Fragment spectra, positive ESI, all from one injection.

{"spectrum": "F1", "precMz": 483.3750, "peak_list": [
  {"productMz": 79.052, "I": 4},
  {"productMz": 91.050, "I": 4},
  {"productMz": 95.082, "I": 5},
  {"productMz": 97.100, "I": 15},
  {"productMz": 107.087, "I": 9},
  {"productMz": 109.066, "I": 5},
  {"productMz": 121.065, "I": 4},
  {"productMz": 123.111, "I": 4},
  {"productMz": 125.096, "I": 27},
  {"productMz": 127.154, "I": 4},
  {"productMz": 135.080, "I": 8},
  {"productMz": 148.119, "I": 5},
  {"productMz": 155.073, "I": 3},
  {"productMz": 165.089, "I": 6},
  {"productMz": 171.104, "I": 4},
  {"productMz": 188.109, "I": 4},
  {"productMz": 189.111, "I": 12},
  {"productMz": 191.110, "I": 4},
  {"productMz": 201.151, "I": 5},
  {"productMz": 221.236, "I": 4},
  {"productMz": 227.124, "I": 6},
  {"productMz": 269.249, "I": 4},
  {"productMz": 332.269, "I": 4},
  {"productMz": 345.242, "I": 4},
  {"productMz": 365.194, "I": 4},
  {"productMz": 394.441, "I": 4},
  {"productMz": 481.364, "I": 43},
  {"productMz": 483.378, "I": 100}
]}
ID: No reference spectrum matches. Formula: undetermined. Small ions: 109.066 C7H9O+. Elutes at 7.7 min.

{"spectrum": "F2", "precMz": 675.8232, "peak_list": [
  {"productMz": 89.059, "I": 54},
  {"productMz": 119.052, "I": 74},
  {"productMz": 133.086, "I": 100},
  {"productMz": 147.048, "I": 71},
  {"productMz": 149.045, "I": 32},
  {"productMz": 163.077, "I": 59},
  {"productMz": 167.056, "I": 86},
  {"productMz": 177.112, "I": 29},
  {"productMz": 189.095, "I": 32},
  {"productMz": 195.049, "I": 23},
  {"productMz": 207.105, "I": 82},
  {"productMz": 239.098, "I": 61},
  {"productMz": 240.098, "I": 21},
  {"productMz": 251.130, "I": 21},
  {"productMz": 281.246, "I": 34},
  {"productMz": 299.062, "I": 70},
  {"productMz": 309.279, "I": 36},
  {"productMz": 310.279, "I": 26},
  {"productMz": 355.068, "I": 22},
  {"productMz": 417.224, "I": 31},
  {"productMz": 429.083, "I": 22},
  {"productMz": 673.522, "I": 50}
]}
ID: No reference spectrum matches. Formula: undetermined. Small ions: 89.059 C4H9O2+. Elutes at 8.7 min.

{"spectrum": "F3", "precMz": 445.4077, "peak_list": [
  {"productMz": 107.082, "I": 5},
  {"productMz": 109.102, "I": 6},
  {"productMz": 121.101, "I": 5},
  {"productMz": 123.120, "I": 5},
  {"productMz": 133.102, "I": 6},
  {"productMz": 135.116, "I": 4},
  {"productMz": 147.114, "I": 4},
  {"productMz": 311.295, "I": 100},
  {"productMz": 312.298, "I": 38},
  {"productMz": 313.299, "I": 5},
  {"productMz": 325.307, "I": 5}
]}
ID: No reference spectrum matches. Formula: undetermined. Small ions: 121.101 C9H13+, 109.102 C8H13+. Elutes at 7.7 min.

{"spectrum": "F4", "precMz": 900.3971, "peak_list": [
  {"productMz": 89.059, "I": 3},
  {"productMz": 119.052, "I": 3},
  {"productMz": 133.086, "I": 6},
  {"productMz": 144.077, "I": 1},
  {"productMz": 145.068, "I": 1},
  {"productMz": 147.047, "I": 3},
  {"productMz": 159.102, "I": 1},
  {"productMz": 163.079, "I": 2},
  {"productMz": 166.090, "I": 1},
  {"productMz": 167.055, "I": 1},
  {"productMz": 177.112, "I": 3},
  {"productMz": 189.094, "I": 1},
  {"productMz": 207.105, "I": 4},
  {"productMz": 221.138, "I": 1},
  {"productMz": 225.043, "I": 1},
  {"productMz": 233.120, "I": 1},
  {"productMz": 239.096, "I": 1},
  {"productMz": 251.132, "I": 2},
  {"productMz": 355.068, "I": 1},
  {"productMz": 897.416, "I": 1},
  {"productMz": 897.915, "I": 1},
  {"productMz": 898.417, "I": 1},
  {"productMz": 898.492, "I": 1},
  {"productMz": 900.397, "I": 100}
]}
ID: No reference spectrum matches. Formula: undetermined. Small ions: 159.102 C8H15O3+, 144.077 C5H10N3O2+, 89.059 C4H9O2+. Elutes at 9.9 min.

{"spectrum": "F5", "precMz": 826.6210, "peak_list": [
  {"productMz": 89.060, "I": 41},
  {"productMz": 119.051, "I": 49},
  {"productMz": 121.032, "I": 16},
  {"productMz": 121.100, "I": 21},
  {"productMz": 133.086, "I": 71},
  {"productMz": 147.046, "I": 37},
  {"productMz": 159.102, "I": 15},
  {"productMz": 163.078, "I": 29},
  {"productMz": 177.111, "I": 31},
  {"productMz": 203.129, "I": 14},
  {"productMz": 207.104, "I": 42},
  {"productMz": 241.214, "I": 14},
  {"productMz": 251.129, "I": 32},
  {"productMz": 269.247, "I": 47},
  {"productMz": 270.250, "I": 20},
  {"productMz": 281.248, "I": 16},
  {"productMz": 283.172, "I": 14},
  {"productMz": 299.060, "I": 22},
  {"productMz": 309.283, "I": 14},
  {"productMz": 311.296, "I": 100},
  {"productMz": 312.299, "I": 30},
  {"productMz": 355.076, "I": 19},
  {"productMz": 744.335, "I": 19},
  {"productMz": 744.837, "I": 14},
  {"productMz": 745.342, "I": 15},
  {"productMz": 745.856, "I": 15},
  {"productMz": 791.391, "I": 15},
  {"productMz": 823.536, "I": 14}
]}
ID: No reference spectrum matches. Formula: undetermined. Small ions: 159.102 C8H15O3+, 89.060 C4H9O2+. Elutes at 8.6 min.

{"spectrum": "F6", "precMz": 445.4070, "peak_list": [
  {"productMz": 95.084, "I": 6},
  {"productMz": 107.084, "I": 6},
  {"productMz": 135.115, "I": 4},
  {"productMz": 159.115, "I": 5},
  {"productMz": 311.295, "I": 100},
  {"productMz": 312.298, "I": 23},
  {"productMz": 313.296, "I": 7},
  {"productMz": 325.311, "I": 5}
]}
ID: Tentative composition C30H53O2+. A better scan would help confirm this. Elutes at 7.7 min.
Assigned peaks: m/z 311.295 C20H39O2+; m/z 325.311 C21H41O2+

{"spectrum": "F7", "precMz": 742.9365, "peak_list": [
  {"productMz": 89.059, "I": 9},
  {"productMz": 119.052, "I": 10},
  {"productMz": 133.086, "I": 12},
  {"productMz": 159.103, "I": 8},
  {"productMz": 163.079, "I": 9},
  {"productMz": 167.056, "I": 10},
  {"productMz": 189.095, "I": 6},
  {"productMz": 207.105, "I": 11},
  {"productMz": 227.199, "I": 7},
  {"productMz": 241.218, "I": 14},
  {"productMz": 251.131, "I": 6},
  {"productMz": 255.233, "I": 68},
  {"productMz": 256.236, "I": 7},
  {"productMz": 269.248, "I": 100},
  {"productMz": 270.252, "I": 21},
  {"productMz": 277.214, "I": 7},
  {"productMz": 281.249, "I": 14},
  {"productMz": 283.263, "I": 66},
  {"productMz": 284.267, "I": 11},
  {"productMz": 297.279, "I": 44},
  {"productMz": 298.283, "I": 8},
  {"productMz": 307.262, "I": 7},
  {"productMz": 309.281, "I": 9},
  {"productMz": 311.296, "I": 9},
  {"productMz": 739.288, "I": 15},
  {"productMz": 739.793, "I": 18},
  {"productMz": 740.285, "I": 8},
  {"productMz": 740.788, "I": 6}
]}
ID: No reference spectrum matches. Formula: undetermined. Small ions: 89.059 C4H9O2+. Elutes at 9.7 min.

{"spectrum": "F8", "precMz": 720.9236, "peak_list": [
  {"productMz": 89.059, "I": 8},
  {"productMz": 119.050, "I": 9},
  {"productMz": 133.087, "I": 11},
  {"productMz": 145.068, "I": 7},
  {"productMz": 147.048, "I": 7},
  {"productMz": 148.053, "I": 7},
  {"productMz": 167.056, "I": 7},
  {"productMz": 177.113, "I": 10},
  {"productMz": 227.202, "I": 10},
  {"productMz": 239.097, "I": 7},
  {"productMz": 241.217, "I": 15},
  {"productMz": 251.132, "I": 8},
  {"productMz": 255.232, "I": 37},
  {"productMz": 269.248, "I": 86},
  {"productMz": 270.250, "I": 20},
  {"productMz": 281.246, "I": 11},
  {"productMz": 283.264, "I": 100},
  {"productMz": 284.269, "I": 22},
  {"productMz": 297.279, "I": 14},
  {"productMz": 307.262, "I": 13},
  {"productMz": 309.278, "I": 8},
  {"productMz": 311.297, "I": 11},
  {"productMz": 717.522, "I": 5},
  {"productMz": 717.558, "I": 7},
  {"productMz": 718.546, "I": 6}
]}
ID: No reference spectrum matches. Formula: undetermined. Small ions: 89.059 C4H9O2+. Elutes at 9.7 min.

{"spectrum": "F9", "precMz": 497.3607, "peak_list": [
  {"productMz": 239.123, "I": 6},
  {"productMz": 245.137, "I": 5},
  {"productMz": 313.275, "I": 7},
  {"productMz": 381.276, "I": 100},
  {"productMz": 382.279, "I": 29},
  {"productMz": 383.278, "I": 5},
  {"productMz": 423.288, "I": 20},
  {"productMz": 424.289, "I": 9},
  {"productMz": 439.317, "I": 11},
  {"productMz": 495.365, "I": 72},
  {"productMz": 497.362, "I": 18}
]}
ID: Tentative composition C30H50NaO4+. Elutes at 7.8 min.
Assigned peaks: m/z 313.275 C19H37O3+; m/z 381.276 C24H38NaO2+; m/z 423.288 C26H40NaO3+; m/z 439.317 C27H44NaO3+; m/z 497.362 precursor

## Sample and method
Sample origin: Homo sapiens
Mass spectrometer: maXis
Study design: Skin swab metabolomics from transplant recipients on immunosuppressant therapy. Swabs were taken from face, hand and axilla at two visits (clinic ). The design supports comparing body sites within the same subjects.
Side: Left
Extract: methanol 100%
Method: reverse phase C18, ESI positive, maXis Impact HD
Time: clinic visit
Material: hand skin swab
Clinical group: transplant recipients, chronic illness
Treatment: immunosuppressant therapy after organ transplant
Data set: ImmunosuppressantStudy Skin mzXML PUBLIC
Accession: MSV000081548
